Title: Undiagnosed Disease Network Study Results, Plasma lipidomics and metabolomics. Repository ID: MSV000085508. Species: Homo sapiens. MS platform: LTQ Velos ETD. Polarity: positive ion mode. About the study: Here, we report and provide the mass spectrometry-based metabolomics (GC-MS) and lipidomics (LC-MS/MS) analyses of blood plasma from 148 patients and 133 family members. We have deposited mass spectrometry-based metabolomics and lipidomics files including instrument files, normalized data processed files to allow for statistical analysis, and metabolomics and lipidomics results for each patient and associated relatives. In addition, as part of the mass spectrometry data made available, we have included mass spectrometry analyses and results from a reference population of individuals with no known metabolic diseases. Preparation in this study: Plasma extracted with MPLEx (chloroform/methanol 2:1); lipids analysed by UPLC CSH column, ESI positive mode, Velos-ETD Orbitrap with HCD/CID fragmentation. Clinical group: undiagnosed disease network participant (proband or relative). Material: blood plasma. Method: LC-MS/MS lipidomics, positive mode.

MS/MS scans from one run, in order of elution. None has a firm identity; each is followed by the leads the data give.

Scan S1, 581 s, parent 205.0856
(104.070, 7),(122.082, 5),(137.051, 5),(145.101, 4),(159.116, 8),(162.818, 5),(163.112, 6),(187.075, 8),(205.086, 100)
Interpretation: Tentative composition C12H13O3+.

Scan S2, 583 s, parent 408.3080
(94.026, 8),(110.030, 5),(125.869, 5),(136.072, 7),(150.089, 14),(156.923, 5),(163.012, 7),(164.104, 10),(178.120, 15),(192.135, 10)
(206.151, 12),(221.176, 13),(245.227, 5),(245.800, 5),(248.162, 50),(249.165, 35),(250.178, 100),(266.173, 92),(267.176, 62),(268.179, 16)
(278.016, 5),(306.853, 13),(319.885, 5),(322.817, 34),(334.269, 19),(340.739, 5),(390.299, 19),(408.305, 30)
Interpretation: Tentative composition C22H43NNaO4+. Another ion of the same compound would help confirm this.
Peak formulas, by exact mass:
- 408.305 C22H43NNaO4+ precursor
- 390.299 C22H41NNaO3+ (H2O lost)
- 266.173 C13H25NNaO3+ (C9H18O lost)
- 250.178 C13H25NNaO2+ (C9H18O2 lost)
- 248.162 C13H23NNaO2+ (C9H20O2 lost)
- 221.176 C14H23NO+•
- 206.151 C11H21NNaO+
- 192.135 C10H19NNaO+
- 178.120 C9H17NNaO+
- 164.104 C8H15NNaO+
- 150.089 C7H13NNaO+
- 136.072 C6H11NNaO+
- 94.026 C3H5NNaO+

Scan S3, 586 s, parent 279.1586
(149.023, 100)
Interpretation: Tentatively Dibutyl phthalate, CCCCOC(=O)c1ccccc1C(=O)OCCCC or a related isomer (C16H22O4, [M+H]+).
Peak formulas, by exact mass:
- 149.023 C8H5O3+ (C8H18O lost)
Structure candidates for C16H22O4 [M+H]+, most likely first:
- Dibutyl phthalate, CCCCOC(=O)c1ccccc1C(=O)OCCCC 52%
- Diisobutyl phthalate, CC(C)COC(=O)c1ccccc1C(=O)OCC(C)C 7%
- MEHP, CCCCC(CC)COC(=O)c1ccccc1C(=O)O 5%
- not listed 36%

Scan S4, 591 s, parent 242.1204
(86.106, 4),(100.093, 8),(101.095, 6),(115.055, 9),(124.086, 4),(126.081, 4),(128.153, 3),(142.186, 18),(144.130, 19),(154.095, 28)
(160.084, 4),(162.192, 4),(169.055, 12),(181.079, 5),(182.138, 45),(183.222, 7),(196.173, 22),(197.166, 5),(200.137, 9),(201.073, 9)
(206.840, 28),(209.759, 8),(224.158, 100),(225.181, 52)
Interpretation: Tentative composition C12H20NO2S+. A better scan would help confirm this. Some main peaks are unassigned, so the spectrum may be mixed.

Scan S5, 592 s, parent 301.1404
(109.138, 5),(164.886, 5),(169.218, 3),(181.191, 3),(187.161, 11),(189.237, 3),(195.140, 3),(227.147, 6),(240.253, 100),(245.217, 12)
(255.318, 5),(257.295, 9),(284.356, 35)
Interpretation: Tentative composition C16H22NaO4+. A better scan would help confirm this.

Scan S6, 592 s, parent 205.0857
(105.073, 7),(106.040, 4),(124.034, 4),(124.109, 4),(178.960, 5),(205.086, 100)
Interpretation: Tentative composition C12H13O3+. A better scan would help confirm this.

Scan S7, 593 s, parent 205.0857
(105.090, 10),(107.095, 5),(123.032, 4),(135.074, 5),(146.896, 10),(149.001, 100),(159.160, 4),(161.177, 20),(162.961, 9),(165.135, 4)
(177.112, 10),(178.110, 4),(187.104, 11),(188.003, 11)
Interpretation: Tentative composition C12H13O3+. A better scan would help confirm this. Some main peaks are unassigned, so the spectrum may be mixed.

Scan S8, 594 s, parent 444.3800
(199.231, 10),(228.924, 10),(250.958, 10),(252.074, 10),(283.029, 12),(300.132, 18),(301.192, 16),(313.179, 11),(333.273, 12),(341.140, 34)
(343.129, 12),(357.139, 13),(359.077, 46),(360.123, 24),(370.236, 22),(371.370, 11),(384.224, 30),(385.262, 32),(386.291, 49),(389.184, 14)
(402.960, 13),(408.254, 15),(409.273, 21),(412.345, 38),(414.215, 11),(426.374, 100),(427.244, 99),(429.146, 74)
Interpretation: Tentative composition C24H50N3O4+. A better scan would help confirm this. Some main peaks are unassigned, so the spectrum may be mixed.

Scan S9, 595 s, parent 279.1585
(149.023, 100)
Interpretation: Tentatively Dibutyl phthalate, CCCCOC(=O)c1ccccc1C(=O)OCCCC or a related isomer (C16H22O4, [M+H]+). Likely class: Benzene and substituted derivatives.
Peak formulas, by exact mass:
- 149.023 C8H5O3+ (C8H18O lost)
Structure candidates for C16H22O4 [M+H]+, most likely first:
- Dibutyl phthalate, CCCCOC(=O)c1ccccc1C(=O)OCCCC 52%
- Diisobutyl phthalate, CC(C)COC(=O)c1ccccc1C(=O)OCC(C)C 7%
- MEHP, CCCCC(CC)COC(=O)c1ccccc1C(=O)O 5%
- not listed 36%

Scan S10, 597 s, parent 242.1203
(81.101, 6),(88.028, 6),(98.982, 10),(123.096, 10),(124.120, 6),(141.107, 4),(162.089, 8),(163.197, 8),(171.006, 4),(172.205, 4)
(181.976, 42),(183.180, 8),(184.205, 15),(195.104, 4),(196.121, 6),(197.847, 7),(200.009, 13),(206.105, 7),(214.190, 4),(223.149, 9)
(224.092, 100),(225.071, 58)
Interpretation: Tentative composition C12H20NO2S+. A better scan would help confirm this. Some main peaks are unassigned, so the spectrum may be mixed.

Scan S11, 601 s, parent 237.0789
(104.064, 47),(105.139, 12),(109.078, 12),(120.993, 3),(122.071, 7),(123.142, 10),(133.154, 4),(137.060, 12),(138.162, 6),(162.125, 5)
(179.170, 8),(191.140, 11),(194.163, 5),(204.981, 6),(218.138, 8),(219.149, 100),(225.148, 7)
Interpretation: Small ions: 122.071 C6H8N3+. Formula: undetermined. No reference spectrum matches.

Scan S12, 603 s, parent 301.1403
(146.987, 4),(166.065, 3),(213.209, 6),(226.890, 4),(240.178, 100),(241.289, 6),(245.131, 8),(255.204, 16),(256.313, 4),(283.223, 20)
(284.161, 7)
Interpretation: Tentative composition C16H22NaO4+. A better scan would help confirm this.

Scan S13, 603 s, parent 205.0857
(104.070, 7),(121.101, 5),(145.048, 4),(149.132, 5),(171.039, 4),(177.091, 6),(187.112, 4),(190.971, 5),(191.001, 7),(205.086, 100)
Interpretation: Tentative composition C12H13O3+. A better scan would help confirm this.

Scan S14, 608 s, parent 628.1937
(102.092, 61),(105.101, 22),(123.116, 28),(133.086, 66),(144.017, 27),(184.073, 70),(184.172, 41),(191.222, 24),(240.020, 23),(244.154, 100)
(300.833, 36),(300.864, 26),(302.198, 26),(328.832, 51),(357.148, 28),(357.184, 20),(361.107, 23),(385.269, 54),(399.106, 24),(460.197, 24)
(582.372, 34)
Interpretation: Likely siloxane background ion. A better scan would help confirm this.

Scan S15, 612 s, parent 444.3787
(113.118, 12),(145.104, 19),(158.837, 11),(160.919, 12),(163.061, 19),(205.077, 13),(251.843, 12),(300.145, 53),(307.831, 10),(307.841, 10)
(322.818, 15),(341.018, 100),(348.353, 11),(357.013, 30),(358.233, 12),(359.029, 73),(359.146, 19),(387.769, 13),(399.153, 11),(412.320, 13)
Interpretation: Likely siloxane background ion. A better scan would help confirm this.

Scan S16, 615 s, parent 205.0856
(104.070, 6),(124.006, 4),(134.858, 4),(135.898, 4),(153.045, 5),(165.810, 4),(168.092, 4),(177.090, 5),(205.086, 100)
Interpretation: Tentative composition C12H13O3+. A better scan would help confirm this.

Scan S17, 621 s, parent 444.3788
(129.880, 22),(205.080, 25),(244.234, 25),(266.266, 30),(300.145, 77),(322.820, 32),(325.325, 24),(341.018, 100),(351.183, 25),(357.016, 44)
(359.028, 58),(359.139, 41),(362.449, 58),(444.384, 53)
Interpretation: Likely siloxane background ion. A better scan would help confirm this.

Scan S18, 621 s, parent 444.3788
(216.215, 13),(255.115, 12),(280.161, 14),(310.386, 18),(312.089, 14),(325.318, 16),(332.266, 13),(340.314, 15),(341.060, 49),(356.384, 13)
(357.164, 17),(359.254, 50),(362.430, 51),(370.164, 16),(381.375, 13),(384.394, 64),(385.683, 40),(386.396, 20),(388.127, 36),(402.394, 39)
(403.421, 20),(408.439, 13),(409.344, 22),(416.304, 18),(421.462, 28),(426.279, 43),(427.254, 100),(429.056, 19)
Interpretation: Likely siloxane background ion. A better scan would help confirm this.

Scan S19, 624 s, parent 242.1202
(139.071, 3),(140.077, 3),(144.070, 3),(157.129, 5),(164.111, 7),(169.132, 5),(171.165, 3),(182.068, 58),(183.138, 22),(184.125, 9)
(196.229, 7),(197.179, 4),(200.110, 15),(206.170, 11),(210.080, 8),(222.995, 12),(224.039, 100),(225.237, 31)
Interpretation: Tentative composition C12H20NO2S+. A better scan would help confirm this. Some main peaks are unassigned, so the spectrum may be mixed.
